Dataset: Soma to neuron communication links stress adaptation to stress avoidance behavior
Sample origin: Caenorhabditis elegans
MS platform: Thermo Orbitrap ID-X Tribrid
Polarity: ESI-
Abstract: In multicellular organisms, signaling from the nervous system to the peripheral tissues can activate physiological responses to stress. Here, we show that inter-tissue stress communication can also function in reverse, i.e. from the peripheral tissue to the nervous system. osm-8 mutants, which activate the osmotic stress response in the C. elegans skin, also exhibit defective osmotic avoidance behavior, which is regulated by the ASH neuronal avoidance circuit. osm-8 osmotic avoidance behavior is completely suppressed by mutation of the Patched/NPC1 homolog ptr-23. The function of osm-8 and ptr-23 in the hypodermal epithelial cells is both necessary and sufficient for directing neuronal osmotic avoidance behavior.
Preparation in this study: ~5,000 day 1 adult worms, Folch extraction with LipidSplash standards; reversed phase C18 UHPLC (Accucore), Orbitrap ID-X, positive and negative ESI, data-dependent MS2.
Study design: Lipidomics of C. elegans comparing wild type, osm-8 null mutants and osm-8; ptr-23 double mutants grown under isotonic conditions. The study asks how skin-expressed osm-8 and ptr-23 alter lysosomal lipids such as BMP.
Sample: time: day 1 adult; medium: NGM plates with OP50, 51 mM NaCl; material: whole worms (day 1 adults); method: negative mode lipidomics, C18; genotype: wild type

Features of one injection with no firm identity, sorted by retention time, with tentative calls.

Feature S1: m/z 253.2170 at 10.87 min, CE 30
strong (>30%): 253.217 [C16H29O2- precursor] 209.154 [C13H21O2- (loss of C3H8)]
medium (5-30%): 186.698 140.670 62.769 59.164 58.162
What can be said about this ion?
Ion formula C16H29O2-; adduct and structure open. This scan alone may not settle the call. (p = 0.98) The spectrum may be mixed.

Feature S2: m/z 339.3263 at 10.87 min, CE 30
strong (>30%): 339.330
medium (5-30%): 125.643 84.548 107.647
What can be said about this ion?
Tentative composition C22H43O2-. This scan alone may not settle the call. The spectrum may be mixed.

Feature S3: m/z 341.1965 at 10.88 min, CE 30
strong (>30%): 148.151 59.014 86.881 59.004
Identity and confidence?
Ion formula C18H29O6-; adduct and structure open. This scan alone may not settle the call. The spectrum may be mixed.

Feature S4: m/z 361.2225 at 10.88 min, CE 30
strong (>30%): 59.014 [C2H3O2-]
medium (5-30%): 103.603 315.510 73.030 [C3H5O2-] 88.076 61.587
What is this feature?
Ion formula C18H33O7-; adduct and structure open. (p = 0.91) The spectrum may be mixed.

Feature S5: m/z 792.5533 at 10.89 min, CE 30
strong (>30%): 303.233 [C20H31O2-] 281.248 [C18H33O2-]
medium (5-30%): 792.559 [C45H79NO8P- precursor]
weak (<5%): 168.044 [C4H11NO4P-] 304.237 506.328 224.069 282.253 281.209 259.242
What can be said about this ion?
C45H79NO8P-; most likely C45H80NO8P as [M-H]-. No structure assigned. (p = 1.00).
Structure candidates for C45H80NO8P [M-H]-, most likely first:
- PE-NMe2(18:1(9Z)/20:4(5Z,8Z,11Z,14Z)), CCCCCC=CCC=CCC=CCC=CCCCC(=O)OC(COC(=O)CCCCCCCC=CCCCCCCCC)COP(=O)(O)OCCN(C)C 0.24
- PE-NMe2(20:4(5Z,8Z,11Z,14Z)/18:1(9Z)), CCCCCC=CCC=CCC=CCC=CCCCC(=O)OCC(COP(=O)(O)OCCN(C)C)OC(=O)CCCCCCCC=CCCCCCCCC 0.14
- not listed 0.62

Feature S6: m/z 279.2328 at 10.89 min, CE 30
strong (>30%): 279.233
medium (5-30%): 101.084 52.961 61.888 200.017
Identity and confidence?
Tentative composition C18H31O2-. This scan alone may not settle the call.

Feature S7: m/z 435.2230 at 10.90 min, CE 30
strong (>30%): 59.014 [C2H3O2-] 57.034 [C3H5O-] 73.030 [C3H5O2-] 61.376
medium (5-30%): 160.227 109.779
What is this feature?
Tentative composition C20H35O10-. (p = 0.89)

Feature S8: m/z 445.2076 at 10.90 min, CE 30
strong (>30%): 59.014 [C2H3O2-]
medium (5-30%): 113.631 286.919 114.415 114.972
Identity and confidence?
Tentative composition C21H33O10-. This scan alone may not settle the call. (p = 0.77) The spectrum may be mixed.

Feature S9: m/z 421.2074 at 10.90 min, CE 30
strong (>30%): 59.014 [C2H3O2-] 269.736 97.066 [C6H9O-] 113.061 [C6H9O2-] 101.944
Identity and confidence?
Tentative composition C19H33O10-. This scan alone may not settle the call. (p = 0.79)

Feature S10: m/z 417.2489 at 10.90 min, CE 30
strong (>30%): 59.014 [C2H3O2-]
medium (5-30%): 87.008 [C3H3O3-] 61.345 364.374 154.340
Identity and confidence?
Tentative composition C21H37O8-. (p = 0.84) The spectrum may be mixed.

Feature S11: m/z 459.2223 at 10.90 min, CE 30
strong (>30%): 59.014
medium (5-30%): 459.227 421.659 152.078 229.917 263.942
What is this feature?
No confident match or formula. The spectrum may be mixed.

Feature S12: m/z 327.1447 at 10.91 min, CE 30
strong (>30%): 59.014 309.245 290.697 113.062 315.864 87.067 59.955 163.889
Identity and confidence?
Ion formula C16H23O7-; adduct and structure open. This scan alone may not settle the call. The spectrum may be mixed.

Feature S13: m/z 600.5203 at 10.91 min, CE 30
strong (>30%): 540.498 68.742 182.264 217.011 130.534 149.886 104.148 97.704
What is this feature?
Likely the lipid Cer 33:0;O3 (C33H67NO4, [M+CH3COO]-). Some main peaks are unassigned, so the spectrum may be mixed.

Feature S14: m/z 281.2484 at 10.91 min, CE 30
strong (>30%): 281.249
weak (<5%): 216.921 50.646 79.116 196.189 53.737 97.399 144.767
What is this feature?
Tentative composition C18H33O2-. This scan alone may not settle the call.

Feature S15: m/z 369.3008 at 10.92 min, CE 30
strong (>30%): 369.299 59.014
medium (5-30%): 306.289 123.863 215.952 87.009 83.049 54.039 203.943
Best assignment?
Tentative composition C22H41O4-. The spectrum may be mixed.
